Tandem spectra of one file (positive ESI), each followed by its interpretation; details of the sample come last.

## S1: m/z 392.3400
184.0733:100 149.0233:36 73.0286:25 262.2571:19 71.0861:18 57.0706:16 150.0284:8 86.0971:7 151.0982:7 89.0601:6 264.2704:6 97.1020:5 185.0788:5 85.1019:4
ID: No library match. No formula scored well. It comes off at 5.8 min.

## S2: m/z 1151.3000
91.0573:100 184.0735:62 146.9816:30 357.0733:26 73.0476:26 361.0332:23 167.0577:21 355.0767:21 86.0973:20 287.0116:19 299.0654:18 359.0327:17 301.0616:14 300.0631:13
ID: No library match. No formula scored well. It comes off at 6.0 min.

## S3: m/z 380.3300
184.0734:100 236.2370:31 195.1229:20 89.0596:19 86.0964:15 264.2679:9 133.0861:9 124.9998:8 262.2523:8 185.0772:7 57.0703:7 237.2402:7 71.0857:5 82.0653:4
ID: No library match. No formula scored well. It comes off at 5.4 min.

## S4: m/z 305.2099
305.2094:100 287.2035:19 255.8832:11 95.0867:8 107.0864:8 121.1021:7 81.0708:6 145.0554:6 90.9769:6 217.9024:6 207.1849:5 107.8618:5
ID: Best ion formula, uncertain: C19H29O3+. It comes off at 5.1 min.

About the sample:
Mass spectrometer: Q Exactive
This injection: run type: blank; method: C18 RP-UHPLC, positive mode, Q Exactive
Dataset: ONR HumanStudy
